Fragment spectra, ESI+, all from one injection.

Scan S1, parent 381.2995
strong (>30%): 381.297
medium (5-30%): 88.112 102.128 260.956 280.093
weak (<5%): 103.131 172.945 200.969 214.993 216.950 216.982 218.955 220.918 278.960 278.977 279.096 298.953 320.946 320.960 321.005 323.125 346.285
Fragments with one fitting formula: 102.128 C6H16N+, 88.112 C5H14N+. No confident formula. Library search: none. Retention 984 s.

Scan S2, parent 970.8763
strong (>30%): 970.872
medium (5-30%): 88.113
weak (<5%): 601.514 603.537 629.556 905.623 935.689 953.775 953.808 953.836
Tentative composition C62H116NO6+. Retention 634 s.
Peaks: 603.537: C39H71O4+ | 970.872: precursor

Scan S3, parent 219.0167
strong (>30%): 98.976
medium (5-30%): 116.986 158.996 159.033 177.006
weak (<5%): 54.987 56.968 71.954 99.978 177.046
Likely metal adduct ion. Retention 1099 s.

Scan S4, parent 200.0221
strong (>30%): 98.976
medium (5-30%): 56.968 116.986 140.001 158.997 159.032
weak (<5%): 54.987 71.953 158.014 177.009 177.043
Likely calcium adduct ion: CaC6H10NO4+. Retention 1086 s.

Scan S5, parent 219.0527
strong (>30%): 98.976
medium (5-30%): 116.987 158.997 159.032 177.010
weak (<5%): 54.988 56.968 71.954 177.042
Likely metal adduct ion. Retention 1088 s.

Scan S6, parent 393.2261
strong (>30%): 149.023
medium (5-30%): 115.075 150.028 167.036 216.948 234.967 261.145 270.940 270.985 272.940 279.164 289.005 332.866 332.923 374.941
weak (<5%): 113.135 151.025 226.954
C22H33O6+; most likely C22H32O6 as [M+H]+. No structure assigned. Retention 1111 s.

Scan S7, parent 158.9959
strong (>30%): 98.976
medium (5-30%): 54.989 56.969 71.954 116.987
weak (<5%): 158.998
Likely inorganic or metal-containing ion. Retention 1102 s.

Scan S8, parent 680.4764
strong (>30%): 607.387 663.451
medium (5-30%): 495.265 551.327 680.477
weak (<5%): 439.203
Likely Tris(2,4-di-tert-butylphenyl)phosphate, CC(C)(C)c1ccc(OP(=O)(Oc2ccc(C(C)(C)C)cc2C(C)(C)C)Oc2ccc(C(C)(C)C)cc2C(C)(C)C)c(C(C)(C)C)c1 or a close isomer (C42H63O4P, [M+NH4]+). Likely class: Organic phosphoric acids and derivatives. Retention 722 s.
Candidates for C42H63O4P [M+NH4]+, with the chance of each: Tris(2,4-di-tert-butylphenyl)phosphate, CC(C)(C)c1ccc(OP(=O)(Oc2ccc(C(C)(C)C)cc2C(C)(C)C)Oc2ccc(C(C)(C)C)cc2C(C)(C)C)c(C(C)(C)C)c1 0.36 | tris(3,5-ditert-butylphenyl) phosphate, CC(C)(C)c1cc(OP(=O)(Oc2cc(C(C)(C)C)cc(C(C)(C)C)c2)Oc2cc(C(C)(C)C)cc(C(C)(C)C)c2)cc(C(C)(C)C)c1 0.04 | other 0.60
Peaks: 439.203: C26H32O4P+ | 495.265: C30H40O4P+ | 551.327: C34H48O4P+ | 607.387: C38H56O4P+ loss of C4H11N | 663.451: C42H64O4P+ loss of NH3 | 680.477: precursor

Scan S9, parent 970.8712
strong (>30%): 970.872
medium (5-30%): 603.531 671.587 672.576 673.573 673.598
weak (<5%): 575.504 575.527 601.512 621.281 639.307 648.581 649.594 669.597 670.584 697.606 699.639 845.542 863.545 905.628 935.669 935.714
Tentative composition C62H116NO6+. Likely class: Glycerolipids. A better scan would help confirm this. Retention 675 s.
Peaks: 575.504: C37H67O4+ | 575.527: C34H71O6+ | 603.531: C39H71O4+ | 671.587: C43H77NO4+• | 673.573: C43H77O5+ | 673.598: C43H79NO4+• | 970.872: precursor

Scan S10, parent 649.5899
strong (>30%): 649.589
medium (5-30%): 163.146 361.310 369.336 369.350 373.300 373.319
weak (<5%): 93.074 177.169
Tentatively the lipid CE 18:2 (C45H76O2, [M+H]+). A better scan would help confirm this. Retention 648 s.
Peaks: 361.310: C24H41O2+ | 369.350: C27H45+ | 649.589: precursor

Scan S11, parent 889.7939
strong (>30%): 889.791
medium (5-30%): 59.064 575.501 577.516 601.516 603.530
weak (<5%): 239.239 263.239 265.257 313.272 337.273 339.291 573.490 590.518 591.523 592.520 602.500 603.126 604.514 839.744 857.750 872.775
Tentative composition C55H105N2O6+. Another ion of the same compound would help confirm this. Retention 625 s.
Peaks: 263.239: C18H31O+ | 313.272: C19H37O3+ | 337.273: C21H37O3+ | 339.291: C21H39O3+ | 573.490: C37H65O4+ | 590.518: C37H68NO4+ | 591.523: C37H69NO4+• | 592.520: C36H68N2O4+• | 602.500: C37H66N2O4+• | 603.530: C34H71N2O6+ | 857.750: C54H99NO6+• | 872.775: C55H102NO6+ loss of NH3 | 889.791: precursor

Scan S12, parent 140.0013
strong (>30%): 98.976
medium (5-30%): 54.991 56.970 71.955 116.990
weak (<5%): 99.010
Likely inorganic or metal-containing ion. Retention 1098 s.

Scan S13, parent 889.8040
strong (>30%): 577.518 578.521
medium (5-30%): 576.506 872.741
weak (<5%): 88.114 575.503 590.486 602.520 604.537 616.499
The ion is C56H106NO6+. What was isolated is the M+1 isotope of that ion. Retention 600 s.

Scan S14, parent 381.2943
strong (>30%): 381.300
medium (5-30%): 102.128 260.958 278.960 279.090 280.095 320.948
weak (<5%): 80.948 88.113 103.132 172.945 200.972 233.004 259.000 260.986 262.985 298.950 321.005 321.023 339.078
Fragments with one fitting formula: 102.128 C6H16N+, 88.113 C5H14N+. No confident formula. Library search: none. Retention 841 s.

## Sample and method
Source: Homo sapiens
Time: visit 3
Material: plasma
Clinical group: metabolic syndrome
Title: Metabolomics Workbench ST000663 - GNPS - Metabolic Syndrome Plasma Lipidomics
